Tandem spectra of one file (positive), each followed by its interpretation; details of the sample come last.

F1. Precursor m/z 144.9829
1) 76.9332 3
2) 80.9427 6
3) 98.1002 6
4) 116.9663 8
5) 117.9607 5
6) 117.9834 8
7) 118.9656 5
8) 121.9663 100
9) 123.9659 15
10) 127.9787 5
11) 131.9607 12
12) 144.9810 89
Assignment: Likely inorganic or metal-containing ion. (p = 0.80). Elutes at 12.2 min.

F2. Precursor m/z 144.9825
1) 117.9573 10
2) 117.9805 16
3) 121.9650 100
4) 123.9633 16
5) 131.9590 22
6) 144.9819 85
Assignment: Likely inorganic or metal-containing ion. (p = 0.80). Elutes at 11.6 min.

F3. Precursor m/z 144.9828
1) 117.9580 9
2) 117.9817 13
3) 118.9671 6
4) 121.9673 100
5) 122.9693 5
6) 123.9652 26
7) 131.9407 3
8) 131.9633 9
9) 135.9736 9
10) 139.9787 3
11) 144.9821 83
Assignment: Likely inorganic or metal-containing ion. (p = 0.80). Elutes at 12.2 min.

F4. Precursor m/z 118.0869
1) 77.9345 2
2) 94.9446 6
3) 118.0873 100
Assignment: Tentative composition C5H12NO2+. A better scan would help confirm this. Elutes at 10.6 min.

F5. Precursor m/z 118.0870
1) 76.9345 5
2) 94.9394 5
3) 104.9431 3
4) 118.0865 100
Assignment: Tentative composition C5H12NO2+. A better scan would help confirm this. Elutes at 10.6 min.

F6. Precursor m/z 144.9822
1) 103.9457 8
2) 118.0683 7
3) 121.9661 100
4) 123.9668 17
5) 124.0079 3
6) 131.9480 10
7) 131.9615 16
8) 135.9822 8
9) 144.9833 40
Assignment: Likely inorganic or metal-containing ion. (p = 0.80). Elutes at 11.6 min.

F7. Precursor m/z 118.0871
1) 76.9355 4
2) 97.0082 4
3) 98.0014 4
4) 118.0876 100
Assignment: Tentative composition C5H12NO2+. Elutes at 11.1 min.

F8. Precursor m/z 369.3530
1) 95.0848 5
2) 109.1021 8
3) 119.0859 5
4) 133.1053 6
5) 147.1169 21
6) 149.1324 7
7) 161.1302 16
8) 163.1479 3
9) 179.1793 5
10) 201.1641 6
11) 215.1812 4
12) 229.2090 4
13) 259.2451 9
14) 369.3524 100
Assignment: Tentative composition C27H45+. Likely class: Steroids and steroid derivatives. (p = 0.86). Elutes at 11.4 min.
Peaks: m/z 95.0848 C7H11+; m/z 109.1021 C8H13+; m/z 119.0859 C9H11+; m/z 147.1169 C11H15+; m/z 149.1324 C11H17+; m/z 163.1479 C12H19+; m/z 179.1793 C13H23+; m/z 201.1641 C15H21+; m/z 215.1812 C16H23+; m/z 369.3524 C27H45+ precursor

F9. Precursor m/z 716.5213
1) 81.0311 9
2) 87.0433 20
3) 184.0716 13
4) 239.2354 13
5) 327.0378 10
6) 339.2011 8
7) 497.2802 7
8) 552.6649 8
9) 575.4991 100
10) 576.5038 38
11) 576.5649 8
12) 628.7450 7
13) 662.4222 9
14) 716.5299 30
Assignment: Tentative composition C39H75NO8P+. Likely class: Glycerophospholipids. (p = 0.82). Elutes at 11.6 min.
Peaks: m/z 87.0433 C4H7O2+; m/z 239.2354 C16H31O+; m/z 716.5299 C39H75NO8P+ precursor

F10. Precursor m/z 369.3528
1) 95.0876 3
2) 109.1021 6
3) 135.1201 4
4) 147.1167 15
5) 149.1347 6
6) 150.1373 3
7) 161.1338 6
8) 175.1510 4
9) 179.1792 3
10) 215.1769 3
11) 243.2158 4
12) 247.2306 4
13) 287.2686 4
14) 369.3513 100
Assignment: Ion formula C27H45+; adduct and structure open. Elutes at 11.4 min.

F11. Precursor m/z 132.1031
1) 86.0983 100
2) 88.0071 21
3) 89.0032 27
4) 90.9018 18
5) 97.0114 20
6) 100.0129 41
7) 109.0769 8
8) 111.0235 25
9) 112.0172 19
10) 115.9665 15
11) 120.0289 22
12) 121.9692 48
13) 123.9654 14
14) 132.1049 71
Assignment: Losses from the precursor: CH2O2 to 86.0983. No confident formula. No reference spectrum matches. Elutes at 12.3 min.

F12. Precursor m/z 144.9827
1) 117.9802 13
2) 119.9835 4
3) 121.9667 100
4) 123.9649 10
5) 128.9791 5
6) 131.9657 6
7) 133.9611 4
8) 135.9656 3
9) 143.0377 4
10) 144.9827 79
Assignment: Likely inorganic or metal-containing ion. (p = 0.80). Elutes at 12.2 min.

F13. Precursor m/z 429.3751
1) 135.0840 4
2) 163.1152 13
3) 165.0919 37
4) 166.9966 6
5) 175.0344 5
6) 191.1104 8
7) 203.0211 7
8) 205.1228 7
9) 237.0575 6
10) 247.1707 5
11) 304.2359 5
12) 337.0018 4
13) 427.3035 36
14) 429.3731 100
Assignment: Tentative composition C29H49O2+. A better scan would help confirm this. Elutes at 11.0 min.

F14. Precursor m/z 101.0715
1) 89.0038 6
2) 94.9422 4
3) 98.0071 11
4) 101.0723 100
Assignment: Tentative composition C4H9N2O+. A better scan would help confirm this. Elutes at 11.8 min.

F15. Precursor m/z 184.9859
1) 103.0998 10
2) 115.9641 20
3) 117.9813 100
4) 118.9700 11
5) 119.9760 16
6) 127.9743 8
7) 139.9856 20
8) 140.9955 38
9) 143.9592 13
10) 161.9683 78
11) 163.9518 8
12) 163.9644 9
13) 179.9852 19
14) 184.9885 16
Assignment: Likely inorganic or metal-containing ion. (p = 0.80). Elutes at 11.9 min.

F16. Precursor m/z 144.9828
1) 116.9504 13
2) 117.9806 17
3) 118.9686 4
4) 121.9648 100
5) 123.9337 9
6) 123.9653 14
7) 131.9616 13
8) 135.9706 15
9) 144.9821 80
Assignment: Likely inorganic or metal-containing ion. (p = 0.80). Elutes at 11.1 min.

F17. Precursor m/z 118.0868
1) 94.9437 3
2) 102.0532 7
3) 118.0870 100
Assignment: Tentative composition C5H12NO2+. A better scan would help confirm this. Elutes at 11.7 min.

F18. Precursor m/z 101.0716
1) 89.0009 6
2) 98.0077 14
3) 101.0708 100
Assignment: Tentative composition C4H9N2O+. A better scan would help confirm this. Elutes at 11.8 min.

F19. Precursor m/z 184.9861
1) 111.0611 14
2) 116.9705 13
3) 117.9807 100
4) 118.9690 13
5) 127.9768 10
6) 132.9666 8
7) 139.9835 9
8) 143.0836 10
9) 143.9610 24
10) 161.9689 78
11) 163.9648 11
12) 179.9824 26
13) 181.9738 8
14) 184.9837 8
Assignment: Likely inorganic or metal-containing ion. (p = 0.80). Elutes at 11.9 min.

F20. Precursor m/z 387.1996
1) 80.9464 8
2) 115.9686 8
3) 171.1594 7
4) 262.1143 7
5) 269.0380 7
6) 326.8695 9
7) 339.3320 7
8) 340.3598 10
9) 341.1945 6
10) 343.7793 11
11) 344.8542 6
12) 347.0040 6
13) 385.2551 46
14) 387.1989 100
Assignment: Losses from the precursor: CH2O2 to 341.1945. No confident formula. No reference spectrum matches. Elutes at 11.8 min.

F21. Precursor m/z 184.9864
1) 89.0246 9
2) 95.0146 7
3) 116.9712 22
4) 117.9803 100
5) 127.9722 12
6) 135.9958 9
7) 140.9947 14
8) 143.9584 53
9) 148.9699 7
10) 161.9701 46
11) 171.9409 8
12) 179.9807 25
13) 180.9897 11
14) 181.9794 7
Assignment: Likely inorganic or metal-containing ion. (p = 0.80). Elutes at 12.0 min.

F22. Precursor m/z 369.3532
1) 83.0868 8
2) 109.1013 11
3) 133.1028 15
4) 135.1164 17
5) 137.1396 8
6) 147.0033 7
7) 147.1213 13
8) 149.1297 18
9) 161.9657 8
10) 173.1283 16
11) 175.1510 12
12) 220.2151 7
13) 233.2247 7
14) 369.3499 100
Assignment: Tentative composition C27H45+. Elutes at 11.3 min.

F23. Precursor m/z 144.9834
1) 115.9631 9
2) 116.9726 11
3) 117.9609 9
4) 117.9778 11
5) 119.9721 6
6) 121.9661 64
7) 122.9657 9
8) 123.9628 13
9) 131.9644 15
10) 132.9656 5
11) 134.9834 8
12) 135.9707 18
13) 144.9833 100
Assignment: Likely inorganic or metal-containing ion. (p = 0.80). Elutes at 11.1 min.

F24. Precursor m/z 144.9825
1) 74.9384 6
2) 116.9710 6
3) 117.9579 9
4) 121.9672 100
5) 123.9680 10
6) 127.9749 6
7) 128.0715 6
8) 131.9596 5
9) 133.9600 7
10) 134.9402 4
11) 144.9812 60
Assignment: Likely inorganic or metal-containing ion. (p = 0.80). Elutes at 11.7 min.

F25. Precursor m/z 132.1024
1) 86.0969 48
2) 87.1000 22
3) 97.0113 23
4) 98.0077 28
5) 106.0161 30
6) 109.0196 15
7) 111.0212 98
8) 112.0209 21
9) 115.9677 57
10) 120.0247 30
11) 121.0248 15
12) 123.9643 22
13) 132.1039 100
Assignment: Losses from the precursor: CH2O2 to 86.0969. No confident formula. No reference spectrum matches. Elutes at 12.0 min.

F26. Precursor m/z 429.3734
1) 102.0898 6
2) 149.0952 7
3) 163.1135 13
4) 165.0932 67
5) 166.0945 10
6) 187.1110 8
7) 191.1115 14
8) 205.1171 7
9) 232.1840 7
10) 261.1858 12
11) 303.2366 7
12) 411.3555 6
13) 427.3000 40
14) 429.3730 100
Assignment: Tentative composition C29H49O2+. Elutes at 11.1 min.

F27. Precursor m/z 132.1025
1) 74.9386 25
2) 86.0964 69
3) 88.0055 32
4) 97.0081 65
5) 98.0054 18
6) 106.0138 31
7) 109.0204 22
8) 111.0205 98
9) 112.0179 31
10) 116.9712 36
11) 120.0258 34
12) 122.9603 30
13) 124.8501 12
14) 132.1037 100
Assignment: Losses from the precursor: CH2O2 to 86.0964. No confident formula. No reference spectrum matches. Elutes at 11.8 min.

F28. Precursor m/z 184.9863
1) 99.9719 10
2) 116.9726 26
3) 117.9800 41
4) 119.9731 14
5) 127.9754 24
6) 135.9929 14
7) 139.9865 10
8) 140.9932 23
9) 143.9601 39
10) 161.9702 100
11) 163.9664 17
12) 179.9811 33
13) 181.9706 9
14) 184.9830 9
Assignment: Likely inorganic or metal-containing ion. (p = 0.80). Elutes at 11.4 min.

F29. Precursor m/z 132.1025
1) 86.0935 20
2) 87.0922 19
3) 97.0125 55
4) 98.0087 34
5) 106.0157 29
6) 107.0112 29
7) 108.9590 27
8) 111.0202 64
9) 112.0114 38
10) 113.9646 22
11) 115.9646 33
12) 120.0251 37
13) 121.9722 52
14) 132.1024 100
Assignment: Tentative composition C6H14NO2+. Much of the strong signal is not assigned to this ion. Elutes at 12.2 min.

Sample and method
Source: Mus musculus
Instrument: Bruker impact HD (Q-TOF)
Study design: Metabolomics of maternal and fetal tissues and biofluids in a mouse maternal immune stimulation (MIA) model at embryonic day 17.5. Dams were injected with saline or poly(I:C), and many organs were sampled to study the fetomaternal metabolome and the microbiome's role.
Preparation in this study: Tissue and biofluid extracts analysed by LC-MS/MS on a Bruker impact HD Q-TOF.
Material: serum
Time: embryonic day 17.5
Treatment: poly(I:C) (maternal immune stimulation)
Study: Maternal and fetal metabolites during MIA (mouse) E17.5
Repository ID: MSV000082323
